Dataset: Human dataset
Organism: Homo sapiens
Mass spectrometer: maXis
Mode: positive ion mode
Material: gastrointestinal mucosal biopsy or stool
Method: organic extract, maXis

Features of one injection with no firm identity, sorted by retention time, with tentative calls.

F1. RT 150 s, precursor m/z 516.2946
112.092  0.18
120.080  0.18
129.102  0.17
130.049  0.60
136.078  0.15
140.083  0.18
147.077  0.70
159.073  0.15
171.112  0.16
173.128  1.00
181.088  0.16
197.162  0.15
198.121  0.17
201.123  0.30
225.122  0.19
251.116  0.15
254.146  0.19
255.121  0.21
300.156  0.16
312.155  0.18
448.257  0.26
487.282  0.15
By mass alone: 120.080 C8H10N+. Possible markers: 120.080 (phenylalanine immonium).

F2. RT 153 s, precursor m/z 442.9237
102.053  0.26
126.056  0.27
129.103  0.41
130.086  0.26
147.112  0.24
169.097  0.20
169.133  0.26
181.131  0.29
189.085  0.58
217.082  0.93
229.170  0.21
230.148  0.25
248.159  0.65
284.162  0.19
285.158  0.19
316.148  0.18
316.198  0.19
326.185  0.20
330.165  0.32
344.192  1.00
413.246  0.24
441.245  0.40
By mass alone: 147.112 C6H15N2O2+, 129.103 C6H13N2O+, 126.056 C6H8NO2+.

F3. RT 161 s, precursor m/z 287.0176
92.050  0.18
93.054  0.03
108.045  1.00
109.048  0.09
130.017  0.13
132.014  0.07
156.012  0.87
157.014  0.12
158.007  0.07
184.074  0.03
[M+H]+ of C10H9ClN4O2S; best candidate, uncertain: Sulfachloropyridazine, Nc1ccc(S(=O)(=O)Nc2ccc(Cl)nn2)cc1. The selected precursor is its M+2 isotope peak. (p = 0.59)

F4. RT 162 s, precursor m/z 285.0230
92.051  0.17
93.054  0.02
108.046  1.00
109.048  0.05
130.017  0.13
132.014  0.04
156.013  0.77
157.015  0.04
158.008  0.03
[M+H]+ of C10H9ClN4O2S; best candidate, uncertain: Sulfachloropyridazine, Nc1ccc(S(=O)(=O)Nc2ccc(Cl)nn2)cc1.

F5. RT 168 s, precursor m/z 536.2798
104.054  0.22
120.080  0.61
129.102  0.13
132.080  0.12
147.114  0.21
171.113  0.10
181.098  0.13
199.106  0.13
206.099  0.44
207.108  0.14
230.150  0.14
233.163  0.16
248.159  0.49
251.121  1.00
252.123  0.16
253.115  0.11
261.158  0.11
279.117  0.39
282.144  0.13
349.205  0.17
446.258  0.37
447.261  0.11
By mass alone: 132.080 C9H10N+, 120.080 C8H10N+. Possible markers: 120.080 (phenylalanine immonium).

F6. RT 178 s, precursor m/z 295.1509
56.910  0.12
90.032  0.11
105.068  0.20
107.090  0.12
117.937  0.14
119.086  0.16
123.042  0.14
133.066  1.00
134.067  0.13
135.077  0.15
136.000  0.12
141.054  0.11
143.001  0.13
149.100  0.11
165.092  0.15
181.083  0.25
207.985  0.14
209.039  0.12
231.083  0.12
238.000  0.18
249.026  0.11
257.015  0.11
By mass alone: 119.086 C9H11+.

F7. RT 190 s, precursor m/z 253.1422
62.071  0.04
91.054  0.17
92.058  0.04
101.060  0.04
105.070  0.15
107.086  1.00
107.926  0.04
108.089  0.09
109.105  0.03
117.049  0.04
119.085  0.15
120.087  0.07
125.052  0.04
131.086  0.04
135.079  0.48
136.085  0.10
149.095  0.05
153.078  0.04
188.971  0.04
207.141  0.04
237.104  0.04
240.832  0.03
Best ion formula, uncertain: C14H21O4+. (p = 0.80).
Peaks: m/z 91.054 C7H7+ (C7H14O4 lost); m/z 105.070 C8H9+ (C6H12O4 lost); m/z 107.086 C8H11+ (C6H10O4 lost); m/z 119.085 C9H11+ (C5H10O4 lost); m/z 135.079 C9H11O+ (C5H10O3 lost); m/z 149.095 C10H13O+ (C4H8O3 lost)

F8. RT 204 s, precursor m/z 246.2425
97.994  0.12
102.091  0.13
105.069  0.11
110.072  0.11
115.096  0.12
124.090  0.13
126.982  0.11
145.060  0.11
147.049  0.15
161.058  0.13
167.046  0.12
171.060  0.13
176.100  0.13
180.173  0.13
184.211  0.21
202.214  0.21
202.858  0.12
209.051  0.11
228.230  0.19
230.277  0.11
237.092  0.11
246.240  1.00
Best ion formula, uncertain: C14H32NO2+. Some main peaks are unassigned, so the spectrum may be mixed.

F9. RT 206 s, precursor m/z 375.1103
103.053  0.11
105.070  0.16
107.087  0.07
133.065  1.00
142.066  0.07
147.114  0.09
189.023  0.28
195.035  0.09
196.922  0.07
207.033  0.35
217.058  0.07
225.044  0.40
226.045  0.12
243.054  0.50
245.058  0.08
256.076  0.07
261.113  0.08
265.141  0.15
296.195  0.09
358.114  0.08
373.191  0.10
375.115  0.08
By mass alone: 142.066 C10H8N+, 105.070 C8H9+.

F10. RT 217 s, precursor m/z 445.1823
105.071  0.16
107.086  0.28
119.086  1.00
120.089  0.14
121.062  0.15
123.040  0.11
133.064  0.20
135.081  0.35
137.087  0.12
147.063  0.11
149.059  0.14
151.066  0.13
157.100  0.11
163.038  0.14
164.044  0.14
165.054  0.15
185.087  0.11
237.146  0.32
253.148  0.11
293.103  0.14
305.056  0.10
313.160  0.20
Best ion formula, uncertain: C24H29O8+. This scan alone may not settle the call. (p = 0.72).
Peaks: m/z 107.086 C8H11+; m/z 119.086 C9H11+; m/z 133.064 C9H9O+; m/z 135.081 C9H11O+; m/z 149.059 C9H9O2+; m/z 157.100 C12H13+; m/z 163.038 C9H7O3+; m/z 165.054 C9H9O3+; m/z 293.103 C15H17O6+ (C9H12O2 lost); m/z 313.160 C23H21O+ (CH8O7 lost)

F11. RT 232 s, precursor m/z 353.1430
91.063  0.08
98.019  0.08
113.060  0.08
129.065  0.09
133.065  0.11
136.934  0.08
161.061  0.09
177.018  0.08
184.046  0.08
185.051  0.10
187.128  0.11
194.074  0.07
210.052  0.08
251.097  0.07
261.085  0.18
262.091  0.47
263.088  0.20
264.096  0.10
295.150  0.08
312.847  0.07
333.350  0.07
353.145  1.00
Best ion formula, uncertain: C25H22P+. This scan alone may not settle the call.

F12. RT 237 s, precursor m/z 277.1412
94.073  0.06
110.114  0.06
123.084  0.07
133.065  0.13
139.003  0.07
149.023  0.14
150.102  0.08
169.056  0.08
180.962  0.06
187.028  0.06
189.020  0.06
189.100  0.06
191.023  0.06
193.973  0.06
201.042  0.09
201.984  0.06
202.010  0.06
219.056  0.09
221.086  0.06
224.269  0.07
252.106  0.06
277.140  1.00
The ion is C14H22NaO4+. Another ion of the same compound would help confirm this.

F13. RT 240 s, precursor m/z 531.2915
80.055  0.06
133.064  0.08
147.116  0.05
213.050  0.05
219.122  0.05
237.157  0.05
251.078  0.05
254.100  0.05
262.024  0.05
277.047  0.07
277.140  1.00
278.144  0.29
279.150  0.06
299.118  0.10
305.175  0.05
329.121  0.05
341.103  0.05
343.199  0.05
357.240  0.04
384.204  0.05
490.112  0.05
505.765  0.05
The ion is C28H44NaO8+. This scan alone may not settle the call. (p = 0.93).
Peaks: m/z 133.064 C9H9O+; m/z 147.116 C11H15+; m/z 213.050 C11H10NaO3+; m/z 219.122 C10H19O5+; m/z 277.140 C14H22NaO4+; m/z 305.175 C18H25O4+

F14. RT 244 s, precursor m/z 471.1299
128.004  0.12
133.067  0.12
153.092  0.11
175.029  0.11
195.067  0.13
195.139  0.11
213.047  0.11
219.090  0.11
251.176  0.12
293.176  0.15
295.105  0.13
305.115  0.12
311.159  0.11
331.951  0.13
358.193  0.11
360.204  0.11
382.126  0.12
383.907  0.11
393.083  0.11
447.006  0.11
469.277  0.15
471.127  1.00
Best ion formula, uncertain: C19H30NaO8P2+. Another ion of the same compound would help confirm this.

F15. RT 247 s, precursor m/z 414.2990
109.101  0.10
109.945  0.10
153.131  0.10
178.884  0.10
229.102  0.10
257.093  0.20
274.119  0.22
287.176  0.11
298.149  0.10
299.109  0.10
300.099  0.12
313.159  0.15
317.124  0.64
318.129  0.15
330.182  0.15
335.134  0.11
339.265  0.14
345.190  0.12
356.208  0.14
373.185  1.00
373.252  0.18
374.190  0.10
Best ion formula, uncertain: C26H40NO3+. Possibly formed in the source. Some main peaks are unassigned, so the spectrum may be mixed.

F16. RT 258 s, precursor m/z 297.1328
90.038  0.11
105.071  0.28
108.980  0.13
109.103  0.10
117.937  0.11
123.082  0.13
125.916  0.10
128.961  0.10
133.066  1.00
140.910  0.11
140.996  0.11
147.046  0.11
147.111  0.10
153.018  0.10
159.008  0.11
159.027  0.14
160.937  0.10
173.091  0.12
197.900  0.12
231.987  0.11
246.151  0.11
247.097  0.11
Best ion formula, uncertain: C15H21O6+. Some main peaks are unassigned, so the spectrum may be mixed.

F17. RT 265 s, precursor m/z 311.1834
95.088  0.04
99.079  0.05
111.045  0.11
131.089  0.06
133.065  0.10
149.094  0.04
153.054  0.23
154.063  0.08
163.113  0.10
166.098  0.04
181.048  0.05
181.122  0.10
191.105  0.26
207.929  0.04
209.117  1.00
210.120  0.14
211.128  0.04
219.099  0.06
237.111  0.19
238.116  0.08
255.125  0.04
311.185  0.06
C17H27O5+; most likely C17H26O5 as [M+H]+. No structure assigned. (p = 0.85).
Peaks: m/z 99.079 C6H11O+; m/z 133.065 C9H9O+ (C8H18O4 lost); m/z 153.054 C8H9O3+ (C9H18O2 lost); m/z 163.113 C11H15O+ (C6H12O4 lost); m/z 181.048 C9H9O4+ (C8H18O lost); m/z 181.122 C11H17O2+ (C6H10O3 lost); m/z 191.105 C12H15O2+ (C5H12O3 lost); m/z 209.117 C12H17O3+ (C5H10O2 lost); m/z 237.111 C13H17O4+ (C4H10O lost); m/z 311.185 C17H27O5+ precursor

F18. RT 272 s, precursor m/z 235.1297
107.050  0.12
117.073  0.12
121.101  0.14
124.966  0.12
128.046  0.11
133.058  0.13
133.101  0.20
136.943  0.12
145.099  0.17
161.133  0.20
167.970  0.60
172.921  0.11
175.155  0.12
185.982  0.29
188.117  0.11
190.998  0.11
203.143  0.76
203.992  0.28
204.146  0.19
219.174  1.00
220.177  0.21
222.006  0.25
By mass alone: 121.101 C9H13+.

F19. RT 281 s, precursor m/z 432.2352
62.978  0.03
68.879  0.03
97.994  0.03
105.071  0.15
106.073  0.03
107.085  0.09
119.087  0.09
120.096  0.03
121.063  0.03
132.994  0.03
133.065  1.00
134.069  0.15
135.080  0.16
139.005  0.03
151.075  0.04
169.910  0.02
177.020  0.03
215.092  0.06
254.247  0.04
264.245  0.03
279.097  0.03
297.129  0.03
C24H34NO6+; most likely C24H30O6 as [M+NH4]+. No structure assigned. This scan alone may not settle the call. (p = 0.86).
Peaks: m/z 107.085 C8H11+; m/z 133.065 C9H9O+; m/z 135.080 C9H11O+; m/z 151.075 C9H11O2+; m/z 215.092 C10H15O5+
Chance of each structure for C24H30O6 [M+NH4]+: Dimethyldibenzylidene sorbitol, Cc1ccc(C2OC3COC(c4ccc(C)c(C)c4)OC3C(C(O)CO)O2)cc1C: 18%; Cc1ccc(C2OCC(C(O)C(O)C3COC(c4ccc(C)c(C)c4)O3)O2)cc1C: 6%; CCc1ccc(C2OC3COC(c4ccc(CC)cc4)OC3C(C(O)CO)O2)cc1: 5%; Cc1cc(C)cc(C2OC3COC(c4cc(C)cc(C)c4)OC3C(C(O)CO)O2)c1: 4%; not listed: 67%

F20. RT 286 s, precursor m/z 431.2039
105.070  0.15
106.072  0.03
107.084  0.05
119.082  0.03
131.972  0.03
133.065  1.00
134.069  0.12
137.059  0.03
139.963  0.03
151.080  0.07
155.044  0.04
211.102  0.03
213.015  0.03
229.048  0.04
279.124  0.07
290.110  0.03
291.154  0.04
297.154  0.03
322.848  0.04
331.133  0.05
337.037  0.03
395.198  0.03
Best ion formula, uncertain: C24H31O7+. This scan alone may not settle the call. (p = 0.56).
Peaks: m/z 105.070 C8H9+; m/z 133.065 C9H9O+; m/z 279.124 C15H19O5+ (C9H12O2 lost); m/z 331.133 C22H19O3+ (C2H12O4 lost)

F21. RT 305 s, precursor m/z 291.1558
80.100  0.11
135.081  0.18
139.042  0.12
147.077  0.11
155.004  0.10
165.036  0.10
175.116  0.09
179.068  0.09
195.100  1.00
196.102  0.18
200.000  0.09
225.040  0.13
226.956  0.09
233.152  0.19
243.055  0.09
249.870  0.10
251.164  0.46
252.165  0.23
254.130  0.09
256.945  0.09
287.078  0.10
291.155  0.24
Best ion formula, uncertain: C15H24NaO4+. This scan alone may not settle the call. (p = 0.76).
Peaks: m/z 135.081 C9H11O+ (C6H13NaO3 lost); m/z 147.077 C8H12NaO+ (C7H12O3 lost); m/z 179.068 C8H12NaO3+ (C7H12O lost); m/z 251.164 C15H23O3+ (HNaO lost); m/z 291.155 C15H24NaO4+ precursor

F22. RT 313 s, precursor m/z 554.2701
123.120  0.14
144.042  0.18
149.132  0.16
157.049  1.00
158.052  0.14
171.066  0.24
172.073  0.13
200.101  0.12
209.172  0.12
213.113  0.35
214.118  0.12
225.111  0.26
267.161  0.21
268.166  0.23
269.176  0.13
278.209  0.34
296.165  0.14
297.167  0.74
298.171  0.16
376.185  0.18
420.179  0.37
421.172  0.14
By mass alone: 149.132 C11H17+.
